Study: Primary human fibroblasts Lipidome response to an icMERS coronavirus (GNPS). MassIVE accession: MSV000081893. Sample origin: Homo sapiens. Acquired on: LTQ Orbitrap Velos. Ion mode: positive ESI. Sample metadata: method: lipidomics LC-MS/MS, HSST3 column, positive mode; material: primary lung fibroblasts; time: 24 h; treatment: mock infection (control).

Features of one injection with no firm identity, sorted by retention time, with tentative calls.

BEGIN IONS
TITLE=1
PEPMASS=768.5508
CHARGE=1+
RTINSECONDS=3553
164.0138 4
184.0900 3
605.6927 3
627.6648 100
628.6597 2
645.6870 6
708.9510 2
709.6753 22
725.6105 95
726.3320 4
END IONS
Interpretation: Ion formula C41H80NNaO8P+; adduct and structure open. A better scan would help confirm this. Much of the strong signal is not assigned to this ion.

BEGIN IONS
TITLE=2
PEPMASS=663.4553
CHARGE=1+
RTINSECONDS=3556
439.2041 13 C26H32O4P+
495.2661 100 C30H40O4P+
551.3293 76 C34H48O4P+
607.3918 22 C38H56O4P+
END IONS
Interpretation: Likely Tris(2,4-di-tert-butylphenyl)phosphate, CC(C)(C)c1ccc(OP(=O)(Oc2ccc(C(C)(C)C)cc2C(C)(C)C)Oc2ccc(C(C)(C)C)cc2C(C)(C)C)c(C(C)(C)C)c1 or a close isomer (C42H63O4P, [M+H]+). Estimated probability 0.75.
Ranked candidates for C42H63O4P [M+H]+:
Tris(2,4-di-tert-butylphenyl)phosphate, CC(C)(C)c1ccc(OP(=O)(Oc2ccc(C(C)(C)C)cc2C(C)(C)C)Oc2ccc(C(C)(C)C)cc2C(C)(C)C)c(C(C)(C)C)c1 0.40
tris(3,5-ditert-butylphenyl) phosphate, CC(C)(C)c1cc(OP(=O)(Oc2cc(C(C)(C)C)cc(C(C)(C)C)c2)Oc2cc(C(C)(C)C)cc(C(C)(C)C)c2)cc(C(C)(C)C)c1 0.04
other 0.56

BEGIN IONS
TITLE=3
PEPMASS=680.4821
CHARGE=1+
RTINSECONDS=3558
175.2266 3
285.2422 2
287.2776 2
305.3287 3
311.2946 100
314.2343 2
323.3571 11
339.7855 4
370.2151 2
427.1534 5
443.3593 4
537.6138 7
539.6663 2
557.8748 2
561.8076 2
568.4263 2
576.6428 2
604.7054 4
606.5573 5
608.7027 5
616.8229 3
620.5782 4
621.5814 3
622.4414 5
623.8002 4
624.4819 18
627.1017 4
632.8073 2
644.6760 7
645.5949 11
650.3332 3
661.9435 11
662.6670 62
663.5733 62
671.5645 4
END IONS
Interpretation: Ion formula C42H67NO4P+; adduct and structure open. Another ion of the same compound would help confirm this.

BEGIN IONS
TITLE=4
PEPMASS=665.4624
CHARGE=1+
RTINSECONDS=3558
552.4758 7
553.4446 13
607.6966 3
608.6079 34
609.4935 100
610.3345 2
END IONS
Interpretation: Ion formula probably C42H64O4P+. What was isolated is the M+2 isotope of that ion.

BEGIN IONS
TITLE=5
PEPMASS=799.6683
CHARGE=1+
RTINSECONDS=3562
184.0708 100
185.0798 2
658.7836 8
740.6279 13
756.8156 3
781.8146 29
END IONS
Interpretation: Ion formula probably C46H92N2O6P+. A better scan would help confirm this.

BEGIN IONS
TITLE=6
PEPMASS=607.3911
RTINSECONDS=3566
95.0857 27 C7H11+
96.0889 7
97.1014 17 C7H13+
98.1047 4
107.0856 2
109.1013 18 C8H13+
110.1047 6
111.1170 10 C8H15+
112.1203 4
121.1013 10 C9H13+
122.1045 3
123.1171 9 C9H15+
124.1203 3
135.1169 11 C10H15+
136.1204 4
137.1325 5 C10H17+
149.1323 5 C11H17+
150.1354 2
151.1479 2
165.1641 2
247.2419 5 C18H31+
248.2451 5
265.2526 12 C18H33O+
266.2563 11
267.2692 4 C18H35O+
268.2715 4
439.2039 11 C26H32O4P+
495.2658 100 C30H40O4P+
551.3290 92 C34H48O4P+
607.3912 45 precursor
END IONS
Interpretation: C38H56O4P+; most likely C38H55O4P as [M+H]+. No structure assigned. Estimated probability 0.81.
Ranked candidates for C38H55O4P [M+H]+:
CC(C)(C)c1ccc(OP(=O)(Oc2ccc(C(C)(C)C)cc2C(C)(C)C)Oc2ccc(C(C)(C)C)cc2C(C)(C)C)cc1 (in silico) 0.15
(2-tert-butylphenyl) bis(2,4-ditert-butylphenyl) phosphate, CC(C)(C)c1ccc(OP(=O)(Oc2ccccc2C(C)(C)C)Oc2ccc(C(C)(C)C)cc2C(C)(C)C)c(C(C)(C)C)c1 0.06
other 0.79

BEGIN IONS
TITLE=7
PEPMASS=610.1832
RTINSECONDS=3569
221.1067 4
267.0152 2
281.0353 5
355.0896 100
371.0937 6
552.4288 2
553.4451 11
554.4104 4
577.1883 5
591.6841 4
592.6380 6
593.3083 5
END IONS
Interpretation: Likely siloxane background ion. A better scan would help confirm this. Estimated probability 0.93.

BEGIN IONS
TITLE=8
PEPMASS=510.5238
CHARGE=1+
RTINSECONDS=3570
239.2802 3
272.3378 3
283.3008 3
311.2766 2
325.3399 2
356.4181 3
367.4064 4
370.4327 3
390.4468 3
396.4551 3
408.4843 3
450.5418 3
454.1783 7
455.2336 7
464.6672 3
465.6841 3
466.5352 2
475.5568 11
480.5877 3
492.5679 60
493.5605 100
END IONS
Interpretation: Ion formula probably C33H68NO2+. A better scan would help confirm this.

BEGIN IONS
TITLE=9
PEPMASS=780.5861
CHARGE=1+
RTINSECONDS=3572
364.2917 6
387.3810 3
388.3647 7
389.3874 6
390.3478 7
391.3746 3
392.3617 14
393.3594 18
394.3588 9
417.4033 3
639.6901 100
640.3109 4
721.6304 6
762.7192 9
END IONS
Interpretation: Ion formula probably C45H83NO7P+. A better scan would help confirm this. Much of the strong signal is not assigned to this ion.

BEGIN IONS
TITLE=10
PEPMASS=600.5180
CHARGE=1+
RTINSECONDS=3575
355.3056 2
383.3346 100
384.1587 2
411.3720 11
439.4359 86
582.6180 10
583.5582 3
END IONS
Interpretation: Ion formula C35H70NO6+; adduct and structure open. A better scan would help confirm this.

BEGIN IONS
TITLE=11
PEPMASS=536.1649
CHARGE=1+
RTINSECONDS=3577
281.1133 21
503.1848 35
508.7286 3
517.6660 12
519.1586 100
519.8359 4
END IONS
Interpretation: Likely siloxane background ion. A better scan would help confirm this. Estimated probability 0.93.

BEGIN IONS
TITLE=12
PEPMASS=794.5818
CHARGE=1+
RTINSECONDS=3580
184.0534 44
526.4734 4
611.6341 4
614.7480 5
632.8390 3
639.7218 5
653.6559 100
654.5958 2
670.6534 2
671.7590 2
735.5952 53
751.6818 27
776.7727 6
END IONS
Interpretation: Ion formula probably C44H86KNO6P+. Another ion of the same compound would help confirm this. Much of the strong signal is not assigned to this ion.

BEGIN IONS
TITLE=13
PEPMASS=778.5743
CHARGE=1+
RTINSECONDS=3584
91.0546 8 C7H7+
93.0702 9 C7H9+
95.0859 9 C7H11+
105.0703 7 C8H9+
107.0859 7 C8H11+
109.1016 4 C8H13+
117.0702 4 C9H9+
119.0859 9 C9H11+
121.1016 7 C9H13+
131.0858 6 C10H11+
133.1016 7 C10H13+
135.1172 4
145.1014 5 C11H13+
147.1172 4 C11H15+
159.1173 3
161.1328 3
184.0737 27 C5H15NO4P+
185.0774 6
186.0778 2
250.2535 3
252.2691 3
264.2693 22 C18H34N+
294.3162 17 C20H40N+
359.2589 5 C23H35O3+
387.2904 100 C25H39O3+
389.3050 2
392.2936 23
420.3247 2
END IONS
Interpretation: Ion formula probably C45H81NO7P+. A better scan would help confirm this. Estimated probability 0.88.

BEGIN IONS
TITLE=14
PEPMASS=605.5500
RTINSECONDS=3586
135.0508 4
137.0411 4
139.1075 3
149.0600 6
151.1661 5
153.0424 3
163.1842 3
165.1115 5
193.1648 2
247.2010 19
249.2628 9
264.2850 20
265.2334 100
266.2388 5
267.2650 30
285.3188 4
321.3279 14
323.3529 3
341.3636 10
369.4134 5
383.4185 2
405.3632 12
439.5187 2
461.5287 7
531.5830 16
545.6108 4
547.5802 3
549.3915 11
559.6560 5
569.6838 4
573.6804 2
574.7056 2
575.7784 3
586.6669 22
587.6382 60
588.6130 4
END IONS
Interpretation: Ion formula C39H73O4+; adduct and structure open. A better scan would help confirm this.

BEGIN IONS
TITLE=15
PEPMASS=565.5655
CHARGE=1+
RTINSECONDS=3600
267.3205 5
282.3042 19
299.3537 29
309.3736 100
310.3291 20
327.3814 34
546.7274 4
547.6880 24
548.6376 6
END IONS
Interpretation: Ion formula C36H73N2O2+; adduct and structure open. A better scan would help confirm this. Much of the strong signal is not assigned to this ion.

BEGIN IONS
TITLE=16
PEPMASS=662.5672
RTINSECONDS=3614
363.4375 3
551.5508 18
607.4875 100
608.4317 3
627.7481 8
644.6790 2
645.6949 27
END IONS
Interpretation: Ion formula probably C41H76NO5+. A better scan would help confirm this. Much of the strong signal is not assigned to this ion.
